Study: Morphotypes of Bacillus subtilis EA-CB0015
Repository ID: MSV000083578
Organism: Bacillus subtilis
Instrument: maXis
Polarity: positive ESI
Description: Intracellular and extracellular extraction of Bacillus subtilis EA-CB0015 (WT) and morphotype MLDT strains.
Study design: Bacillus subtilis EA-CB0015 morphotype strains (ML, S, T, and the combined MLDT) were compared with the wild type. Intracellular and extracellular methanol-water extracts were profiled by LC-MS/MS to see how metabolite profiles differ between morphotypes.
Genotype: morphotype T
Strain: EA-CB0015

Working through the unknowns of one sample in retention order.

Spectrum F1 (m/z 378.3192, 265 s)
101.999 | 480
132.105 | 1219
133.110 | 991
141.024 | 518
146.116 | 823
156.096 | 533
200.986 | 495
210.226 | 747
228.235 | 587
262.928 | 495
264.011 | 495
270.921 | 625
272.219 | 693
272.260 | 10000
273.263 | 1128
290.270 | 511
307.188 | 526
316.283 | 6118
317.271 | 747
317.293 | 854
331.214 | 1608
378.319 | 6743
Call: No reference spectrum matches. Formula candidates: C20H44NO5+ (47% of fragment height).

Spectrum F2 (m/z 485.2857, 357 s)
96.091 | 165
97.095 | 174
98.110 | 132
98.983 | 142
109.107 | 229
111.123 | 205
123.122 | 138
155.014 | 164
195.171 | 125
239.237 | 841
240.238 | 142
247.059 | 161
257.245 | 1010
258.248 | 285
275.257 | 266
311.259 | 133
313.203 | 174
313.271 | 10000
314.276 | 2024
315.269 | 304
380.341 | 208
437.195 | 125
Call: The ion is C22H46O9P+. This scan alone may not settle the call.

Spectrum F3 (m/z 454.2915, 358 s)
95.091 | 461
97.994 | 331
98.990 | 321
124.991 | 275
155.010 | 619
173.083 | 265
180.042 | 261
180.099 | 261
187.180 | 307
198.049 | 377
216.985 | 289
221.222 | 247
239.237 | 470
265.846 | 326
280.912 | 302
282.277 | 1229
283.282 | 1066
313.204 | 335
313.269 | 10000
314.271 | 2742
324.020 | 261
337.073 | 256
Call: Ion formula probably C21H45NO7P+. This scan alone may not settle the call.

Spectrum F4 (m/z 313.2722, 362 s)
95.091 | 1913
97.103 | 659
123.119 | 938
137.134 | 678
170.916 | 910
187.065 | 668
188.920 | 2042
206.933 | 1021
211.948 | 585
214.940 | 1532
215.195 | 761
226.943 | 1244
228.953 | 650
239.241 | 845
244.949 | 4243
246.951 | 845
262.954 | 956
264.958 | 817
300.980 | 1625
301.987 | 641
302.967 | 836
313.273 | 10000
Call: Ion formula probably C19H37O3+. The call may need more than this one scan. Some main peaks are unassigned, so the spectrum may be mixed.

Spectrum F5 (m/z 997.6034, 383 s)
155.009 | 688
173.020 | 109
229.047 | 334
247.058 | 800 C6H16O8P+
253.254 | 230
327.288 | 10000 C20H39O3+
328.230 | 125
328.291 | 2820
329.295 | 515
407.256 | 483
408.259 | 105
463.279 | 1081
464.277 | 214
481.288 | 330
499.302 | 154
Call: A weak lead: LPG 17:0, C23H47O9P, [2M+H]+. This ion alone may not settle the call. (p = 0.57)

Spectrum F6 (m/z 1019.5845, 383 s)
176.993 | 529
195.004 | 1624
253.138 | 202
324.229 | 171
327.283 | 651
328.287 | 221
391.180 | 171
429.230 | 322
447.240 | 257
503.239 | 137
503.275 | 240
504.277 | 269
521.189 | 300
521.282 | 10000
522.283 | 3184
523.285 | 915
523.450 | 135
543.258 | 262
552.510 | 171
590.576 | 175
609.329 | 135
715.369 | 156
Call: Ion formula probably C46H94NaO18P2+. This ion alone may not settle the call. Some main peaks are unassigned, so the spectrum may be mixed.

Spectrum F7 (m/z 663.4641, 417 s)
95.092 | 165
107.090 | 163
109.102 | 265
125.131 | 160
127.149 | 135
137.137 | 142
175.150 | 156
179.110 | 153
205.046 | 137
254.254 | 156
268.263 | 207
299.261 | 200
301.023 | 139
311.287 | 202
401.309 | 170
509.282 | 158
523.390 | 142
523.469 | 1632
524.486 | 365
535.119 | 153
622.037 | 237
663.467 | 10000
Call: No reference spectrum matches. Formula: undetermined. Small ions: 127.149 C9H19+, 109.102 C8H13+.

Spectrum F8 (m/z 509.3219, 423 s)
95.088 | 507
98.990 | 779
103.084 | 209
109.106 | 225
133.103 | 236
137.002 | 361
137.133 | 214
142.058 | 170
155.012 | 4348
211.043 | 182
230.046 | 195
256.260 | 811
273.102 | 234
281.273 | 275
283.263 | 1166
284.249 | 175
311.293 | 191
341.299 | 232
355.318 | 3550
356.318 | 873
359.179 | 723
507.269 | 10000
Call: Ion formula probably C25H50O8P+.

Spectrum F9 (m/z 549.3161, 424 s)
95.090 | 196
109.103 | 290
111.118 | 286
137.136 | 230
176.993 | 4114 C3H7NaO5P+
178.001 | 246
195.004 | 10000 C3H9NaO6P+
196.007 | 354
197.007 | 218
239.232 | 204
269.037 | 891
355.240 | 196
355.317 | 4285
356.291 | 192
356.326 | 1022
377.311 | 208
395.313 | 236
457.268 | 1334 C22H43NaO6P+ (loss of C3H8O3)
458.269 | 340
475.272 | 414
531.309 | 224
549.314 | 4216 precursor
Call: Likely the lipid LPG 19:0 (C25H51O9P, [M+Na]+). (p = 0.82)

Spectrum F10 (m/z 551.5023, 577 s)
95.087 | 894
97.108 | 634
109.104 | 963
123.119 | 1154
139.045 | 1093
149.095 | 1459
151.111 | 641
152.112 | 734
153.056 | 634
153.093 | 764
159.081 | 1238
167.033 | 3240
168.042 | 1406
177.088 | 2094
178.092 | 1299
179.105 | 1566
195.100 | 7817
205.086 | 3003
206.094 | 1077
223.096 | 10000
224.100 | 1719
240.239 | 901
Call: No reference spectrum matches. Formula: undetermined. Small ions: 95.087 C7H11+.

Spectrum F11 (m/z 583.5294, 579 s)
95.093 | 843
96.095 | 695
109.104 | 1285
111.124 | 643
123.119 | 1842
197.084 | 1025
215.203 | 1104 C13H27O2+
282.286 | 834
285.239 | 1077
286.263 | 1268
299.211 | 800
299.257 | 10000 C18H35O3+
300.255 | 1946
313.288 | 669 C23H37+
314.291 | 730
327.291 | 903 C20H39O3+
329.307 | 677 C20H41O3+
341.304 | 9663 C21H41O3+
342.305 | 3328
558.017 | 1338
565.519 | 2085 C36H69O4+ (loss of H2O)
566.501 | 800
Call: Ion formula probably C36H71O5+.

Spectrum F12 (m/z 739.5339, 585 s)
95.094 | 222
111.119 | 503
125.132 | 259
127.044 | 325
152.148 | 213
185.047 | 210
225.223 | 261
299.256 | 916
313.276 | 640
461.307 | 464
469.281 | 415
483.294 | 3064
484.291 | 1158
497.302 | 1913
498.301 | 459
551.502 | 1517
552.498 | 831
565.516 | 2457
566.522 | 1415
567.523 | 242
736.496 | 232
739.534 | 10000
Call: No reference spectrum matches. Formula: undetermined. Small ions: 125.132 C9H17+.

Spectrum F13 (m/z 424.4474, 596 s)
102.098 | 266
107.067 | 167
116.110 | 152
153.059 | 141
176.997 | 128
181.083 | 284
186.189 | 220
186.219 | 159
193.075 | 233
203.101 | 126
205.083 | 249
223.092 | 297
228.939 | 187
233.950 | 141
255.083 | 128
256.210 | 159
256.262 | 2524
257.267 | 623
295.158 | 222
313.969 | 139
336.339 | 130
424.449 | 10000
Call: Ion formula probably C28H58NO+. This scan alone may not settle the call.

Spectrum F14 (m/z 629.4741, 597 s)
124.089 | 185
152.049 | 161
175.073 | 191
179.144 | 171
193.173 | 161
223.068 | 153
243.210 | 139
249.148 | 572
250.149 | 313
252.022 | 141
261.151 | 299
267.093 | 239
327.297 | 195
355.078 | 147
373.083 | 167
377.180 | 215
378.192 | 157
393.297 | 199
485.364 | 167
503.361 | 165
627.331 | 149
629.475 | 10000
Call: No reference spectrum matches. Formula: undetermined.

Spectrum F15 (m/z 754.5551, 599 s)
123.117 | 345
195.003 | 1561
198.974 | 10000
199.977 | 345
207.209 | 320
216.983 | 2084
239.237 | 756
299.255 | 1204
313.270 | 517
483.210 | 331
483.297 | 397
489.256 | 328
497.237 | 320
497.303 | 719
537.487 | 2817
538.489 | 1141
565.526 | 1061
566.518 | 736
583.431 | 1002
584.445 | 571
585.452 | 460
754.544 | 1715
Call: Ion formula probably C39H81NO10P+. This ion alone may not settle the call.
